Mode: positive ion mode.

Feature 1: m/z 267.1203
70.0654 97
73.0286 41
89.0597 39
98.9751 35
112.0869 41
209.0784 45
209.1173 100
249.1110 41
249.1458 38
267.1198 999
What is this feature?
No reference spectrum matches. No confident formula. Losses from the precursor: H2O to 249.1110. Fragments with one fitting formula: 89.0597 C4H9O2+, 73.0286 C3H5O2+, 70.0654 C4H8N+. Retention 1.6 min.

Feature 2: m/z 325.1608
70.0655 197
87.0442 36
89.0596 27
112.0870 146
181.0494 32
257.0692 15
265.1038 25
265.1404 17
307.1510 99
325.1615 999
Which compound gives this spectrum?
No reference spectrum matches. No confident formula. Losses from the precursor: H2O to 307.1510. Fragments with one fitting formula: 89.0596 C4H9O2+, 87.0442 C4H7O2+, 70.0655 C4H8N+. Retention 1.7 min.

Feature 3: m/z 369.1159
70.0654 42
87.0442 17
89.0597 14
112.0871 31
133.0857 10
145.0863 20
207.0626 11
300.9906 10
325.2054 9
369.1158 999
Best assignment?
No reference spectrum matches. No confident formula. Losses from the precursor: C6H10O5 to 207.0626. Fragments with one fitting formula: 89.0597 C4H9O2+, 87.0442 C4H7O2+, 70.0654 C4H8N+. Retention 1.6 min.

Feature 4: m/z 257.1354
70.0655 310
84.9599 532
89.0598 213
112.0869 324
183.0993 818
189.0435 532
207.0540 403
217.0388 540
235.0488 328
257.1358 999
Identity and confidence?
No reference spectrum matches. No confident formula. Fragments with one fitting formula: 89.0598 C4H9O2+. Retention 1.5 min.

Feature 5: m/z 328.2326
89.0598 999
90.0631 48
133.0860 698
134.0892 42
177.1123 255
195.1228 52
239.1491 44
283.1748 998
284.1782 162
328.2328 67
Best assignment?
Tentatively CCOCCOCCOCCOCCOCCOCCO (C14H30O7, [M+NH4]+). Class: Organooxygen compounds. Retention 1.5 min.
Candidates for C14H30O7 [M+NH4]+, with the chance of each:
  CCOCCOCCOCCOCCOCCOCCO (0.63)
  something else (0.37)
Assigned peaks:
  328.2328: precursor
  283.1748: C12H27O7+ (loss of C2H7N)
  239.1491: C10H23O6+ (loss of C4H11NO)
  195.1228: C8H19O5+
  177.1123: C8H17O4+
  133.0860: C6H13O3+
  89.0598: C4H9O2+

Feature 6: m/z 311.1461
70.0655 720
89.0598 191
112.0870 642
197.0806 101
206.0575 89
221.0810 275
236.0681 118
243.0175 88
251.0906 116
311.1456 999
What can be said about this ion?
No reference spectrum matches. No confident formula. Fragments with one fitting formula: 89.0598 C4H9O2+, 70.0655 C4H8N+. Retention 1.7 min.

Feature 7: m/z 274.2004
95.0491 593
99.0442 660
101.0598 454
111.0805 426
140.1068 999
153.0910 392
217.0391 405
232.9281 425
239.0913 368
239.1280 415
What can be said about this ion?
Ion formula C14H28NO4+; adduct and structure open. This scan alone may not settle the call. Retention 1.7 min.
Assigned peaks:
  111.0805: C7H11O+
  101.0598: C5H9O2+
  99.0442: C5H7O2+
  95.0491: C6H7O+

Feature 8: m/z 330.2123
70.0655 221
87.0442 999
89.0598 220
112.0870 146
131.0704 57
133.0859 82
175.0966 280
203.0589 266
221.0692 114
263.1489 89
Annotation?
Tentative composition C13H32NO8+. Another ion of the same compound would help confirm this. Retention 1.7 min.
Assigned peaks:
  263.1489: C12H23O6+ (loss of CH9NO2)
  175.0966: C8H15O4+
  133.0859: C6H13O3+
  131.0704: C6H11O3+
  89.0598: C4H9O2+
  87.0442: C4H7O2+
  70.0655: C4H8N+

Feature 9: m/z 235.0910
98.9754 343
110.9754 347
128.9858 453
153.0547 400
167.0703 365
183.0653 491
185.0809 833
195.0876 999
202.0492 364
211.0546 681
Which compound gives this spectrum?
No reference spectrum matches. No confident formula. Retention 1.6 min.

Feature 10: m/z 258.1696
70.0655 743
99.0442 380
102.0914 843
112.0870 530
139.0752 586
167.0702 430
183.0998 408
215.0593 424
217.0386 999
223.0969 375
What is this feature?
Tentative composition C13H24NO4+. This scan alone may not settle the call. Retention 1.6 min.
Assigned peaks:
  139.0752: C8H11O2+
  99.0442: C5H7O2+

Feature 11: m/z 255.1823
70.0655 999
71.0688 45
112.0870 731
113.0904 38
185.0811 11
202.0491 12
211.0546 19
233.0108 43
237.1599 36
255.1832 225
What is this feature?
Tentative composition C12H23N4O2+. Retention 1.6 min.
Assigned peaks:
  255.1832: precursor
  112.0870: C5H10N3+
  70.0655: C4H8N+

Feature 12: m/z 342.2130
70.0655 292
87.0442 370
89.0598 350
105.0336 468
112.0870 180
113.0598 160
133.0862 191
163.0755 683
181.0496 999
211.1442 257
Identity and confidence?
Tentative composition C14H32NO8+. This scan alone may not settle the call. Retention 1.6 min.
Assigned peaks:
  181.0496: C9H9O4+
  163.0755: C10H11O2+
  133.0862: C6H13O3+
  113.0598: C6H9O2+
  105.0336: C7H5O+
  89.0598: C4H9O2+
  87.0442: C4H7O2+

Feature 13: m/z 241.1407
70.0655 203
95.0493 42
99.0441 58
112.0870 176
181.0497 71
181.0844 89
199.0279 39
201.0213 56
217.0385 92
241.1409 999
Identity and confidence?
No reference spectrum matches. No confident formula. Retention 1.7 min.

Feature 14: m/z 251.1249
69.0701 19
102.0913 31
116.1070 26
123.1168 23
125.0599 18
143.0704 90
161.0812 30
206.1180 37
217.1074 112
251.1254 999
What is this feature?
Ion C12H20NaO4+, likely [M+Na]+ of C12H20O4; structure open. Retention 1.7 min.

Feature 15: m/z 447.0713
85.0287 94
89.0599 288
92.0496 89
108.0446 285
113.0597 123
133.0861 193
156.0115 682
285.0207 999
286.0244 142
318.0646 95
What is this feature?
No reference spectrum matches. No confident formula. Losses from the precursor: C6H10O5 to 285.0207. Fragments with one fitting formula: 92.0496 C6H6N+, 89.0599 C4H9O2+, 85.0287 C4H5O2+. Retention 1.7 min.

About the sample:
Organism or sample type: Homo sapiens
Instrument: Q Exactive
Time: day 4
Method: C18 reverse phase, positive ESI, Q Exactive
Extract: ethanol-water (9:1)
Material: oral cavity swab
